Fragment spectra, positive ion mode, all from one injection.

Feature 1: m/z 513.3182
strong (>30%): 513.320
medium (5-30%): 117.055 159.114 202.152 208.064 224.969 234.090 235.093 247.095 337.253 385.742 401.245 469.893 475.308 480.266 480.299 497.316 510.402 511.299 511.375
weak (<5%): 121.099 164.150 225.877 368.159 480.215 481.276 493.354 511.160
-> Ion formula probably C29H46NaO6+. This scan alone may not settle the call. RT = 603 s

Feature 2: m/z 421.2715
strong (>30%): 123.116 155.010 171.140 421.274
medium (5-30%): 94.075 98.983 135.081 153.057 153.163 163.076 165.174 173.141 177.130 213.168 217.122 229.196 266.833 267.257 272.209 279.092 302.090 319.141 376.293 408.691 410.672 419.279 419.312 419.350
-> Ion formula probably C21H42O6P+. This scan alone may not settle the call. RT = 605 s

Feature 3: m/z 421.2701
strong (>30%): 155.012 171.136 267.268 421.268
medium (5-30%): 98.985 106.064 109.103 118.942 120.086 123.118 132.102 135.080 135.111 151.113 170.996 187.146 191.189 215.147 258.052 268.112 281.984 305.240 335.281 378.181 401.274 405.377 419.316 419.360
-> Ion formula probably C21H42O6P+. This scan alone may not settle the call. RT = 606 s

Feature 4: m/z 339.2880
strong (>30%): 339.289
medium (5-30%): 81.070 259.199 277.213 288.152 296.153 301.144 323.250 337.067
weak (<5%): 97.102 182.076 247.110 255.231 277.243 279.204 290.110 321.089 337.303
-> Ion formula probably C21H39O3+. This scan alone may not settle the call. RT = 607 s

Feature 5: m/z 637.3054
strong (>30%): 581.240 [C19H38N6NaO13+ loss of C4H8] 637.304 [C23H46N6NaO13+ precursor]
medium (5-30%): 147.113 161.135 337.022 393.085 394.088 525.184 582.243 633.443 634.407 635.427 635.490
weak (<5%): 86.095 [C5H12N+] 169.071 182.128 [C9H16N3O+] 187.050 189.163 211.142 238.245 295.114 297.185 470.122 517.409 526.170 590.409 635.348 635.377
-> Ion formula probably C23H46N6NaO13+. This scan alone may not settle the call. RT = 608 s.
Candidates for C23H46N6O13 [M+Na]+, with the chance of each: Neomycin, NCC1OC(OC2C(CO)OC(OC3C(O)C(N)CC(N)C3OC3OC(CN)C(O)C(O)C3N)C2O)C(N)C(O)C1O: 16% | none of these: 84%

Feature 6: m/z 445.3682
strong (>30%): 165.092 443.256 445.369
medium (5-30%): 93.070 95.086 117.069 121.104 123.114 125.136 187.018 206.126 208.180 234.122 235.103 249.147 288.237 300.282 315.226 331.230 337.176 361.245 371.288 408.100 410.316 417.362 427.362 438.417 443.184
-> Ion formula probably C29H49O3+. RT = 611 s

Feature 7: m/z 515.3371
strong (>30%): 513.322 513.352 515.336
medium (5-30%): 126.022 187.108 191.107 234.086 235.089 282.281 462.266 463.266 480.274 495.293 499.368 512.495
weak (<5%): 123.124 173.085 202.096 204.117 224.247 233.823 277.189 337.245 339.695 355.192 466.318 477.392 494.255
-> Ion formula probably C29H48NaO6+. This scan alone may not settle the call. RT = 611 s

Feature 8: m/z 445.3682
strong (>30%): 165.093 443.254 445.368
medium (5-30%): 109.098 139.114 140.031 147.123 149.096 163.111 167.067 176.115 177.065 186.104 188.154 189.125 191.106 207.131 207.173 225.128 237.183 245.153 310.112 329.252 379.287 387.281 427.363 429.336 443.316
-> Ion formula probably C29H49O3+. This scan alone may not settle the call. Much of the strong signal is not assigned to this ion. RT = 612 s

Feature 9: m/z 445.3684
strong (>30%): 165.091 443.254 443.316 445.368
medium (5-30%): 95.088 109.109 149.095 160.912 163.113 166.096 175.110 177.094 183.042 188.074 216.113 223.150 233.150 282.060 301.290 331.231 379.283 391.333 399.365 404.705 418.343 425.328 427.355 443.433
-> Ion formula probably C29H49O3+. RT = 613 s

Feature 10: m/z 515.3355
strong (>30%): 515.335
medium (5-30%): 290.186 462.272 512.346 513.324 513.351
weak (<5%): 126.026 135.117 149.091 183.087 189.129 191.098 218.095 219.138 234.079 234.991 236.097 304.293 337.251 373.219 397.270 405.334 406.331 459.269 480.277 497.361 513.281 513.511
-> Ion formula probably C29H48NaO6+. This scan alone may not settle the call. RT = 613 s

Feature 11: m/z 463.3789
strong (>30%): 165.091 [C10H13O2+] 427.357 [C29H47O2+ loss of 2 H2O] 445.369 [C29H49O3+ loss of H2O] 446.369
medium (5-30%): 97.101 [C7H13+] 106.975 111.116 [C8H15+] 121.097 136.090 149.098 157.100 [C12H13+] 163.115 163.145 176.082 177.091 [C11H13O2+] 180.007 189.125 [C13H17O+] 203.108 [C13H15O2+] 205.120 [C13H17O2+] 220.144 221.195 239.226 305.239 426.305 428.364 443.358 461.258 461.369
-> Ion formula probably C29H51O4+. RT = 614 s

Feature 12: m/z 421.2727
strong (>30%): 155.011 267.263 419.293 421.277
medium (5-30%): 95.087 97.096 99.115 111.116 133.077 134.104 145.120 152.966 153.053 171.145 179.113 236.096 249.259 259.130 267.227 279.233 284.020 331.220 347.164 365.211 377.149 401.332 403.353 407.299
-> Ion formula probably C21H42O6P+. This scan alone may not settle the call. RT = 614 s

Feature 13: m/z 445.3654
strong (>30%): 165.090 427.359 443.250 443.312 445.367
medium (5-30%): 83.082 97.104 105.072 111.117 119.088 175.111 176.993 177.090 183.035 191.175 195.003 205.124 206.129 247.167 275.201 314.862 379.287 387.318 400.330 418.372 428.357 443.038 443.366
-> The ion is C29H49O3+. This scan alone may not settle the call. RT = 614 s

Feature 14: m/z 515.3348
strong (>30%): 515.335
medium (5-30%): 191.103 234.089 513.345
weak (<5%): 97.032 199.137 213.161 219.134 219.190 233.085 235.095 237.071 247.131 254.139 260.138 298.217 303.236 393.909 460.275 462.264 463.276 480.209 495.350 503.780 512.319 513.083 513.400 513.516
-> Ion formula probably C29H48NaO6+. This scan alone may not settle the call. RT = 614 s

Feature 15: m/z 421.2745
strong (>30%): 155.011 [C3H8O5P+] 267.266 [C18H35O+ loss of C3H7O5P] 419.288 421.269 [C21H42O6P+ precursor]
medium (5-30%): 81.069 [C6H9+] 95.083 97.098 98.059 98.984 [H4O4P+] 123.118 [C9H15+] 137.129 137.967 147.124 150.100 151.149 [C11H19+] 156.011 166.077 171.139 [C10H19O2+] 191.179 [C14H23+] 251.162 259.088 268.270 281.229 321.269 367.312 379.040 403.259 [C21H40O5P+ loss of H2O] 403.313
-> Ion formula probably C21H42O6P+. This scan alone may not settle the call. RT = 615 s.
Candidates for C21H41O6P [M+H]+, with the chance of each: CPA(18:0/0:0), CCCCCCCCCCCCCCCCCC(=O)OCC1COP(=O)(O)O1: 11% | CCCCCCCC=CCCCCCCCCC1OCC(COP(=O)(O)O)O1: 3% | none of these: 86%

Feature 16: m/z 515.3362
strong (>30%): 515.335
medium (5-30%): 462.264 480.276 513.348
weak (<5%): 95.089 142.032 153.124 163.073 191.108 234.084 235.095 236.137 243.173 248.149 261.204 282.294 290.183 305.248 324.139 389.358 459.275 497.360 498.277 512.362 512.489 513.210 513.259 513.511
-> Ion formula probably C29H48NaO6+. This scan alone may not settle the call. RT = 615 s

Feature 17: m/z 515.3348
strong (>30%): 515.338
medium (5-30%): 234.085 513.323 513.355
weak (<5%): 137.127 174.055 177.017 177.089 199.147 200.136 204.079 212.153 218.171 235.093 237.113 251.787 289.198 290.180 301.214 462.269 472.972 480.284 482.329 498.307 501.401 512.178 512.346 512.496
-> Ion formula probably C29H48NaO6+. This scan alone may not settle the call. RT = 616 s

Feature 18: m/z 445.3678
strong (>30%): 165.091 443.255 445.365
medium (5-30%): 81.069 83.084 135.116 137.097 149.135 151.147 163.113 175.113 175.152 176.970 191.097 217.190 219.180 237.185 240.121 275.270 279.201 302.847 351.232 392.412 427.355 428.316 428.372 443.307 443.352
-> Ion formula probably C29H49O3+. RT = 616 s

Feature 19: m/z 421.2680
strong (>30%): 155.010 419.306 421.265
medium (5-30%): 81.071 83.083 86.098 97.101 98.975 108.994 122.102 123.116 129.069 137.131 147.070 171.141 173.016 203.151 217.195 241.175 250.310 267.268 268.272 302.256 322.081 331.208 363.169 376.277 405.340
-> By mass alone: 97.101 C7H13+, 86.098 C5H12N+, 81.071 C6H9+. No formula scored well. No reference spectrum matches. RT = 617 s

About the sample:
Organism or sample type: Mus musculus
MS platform: maXis
Preparation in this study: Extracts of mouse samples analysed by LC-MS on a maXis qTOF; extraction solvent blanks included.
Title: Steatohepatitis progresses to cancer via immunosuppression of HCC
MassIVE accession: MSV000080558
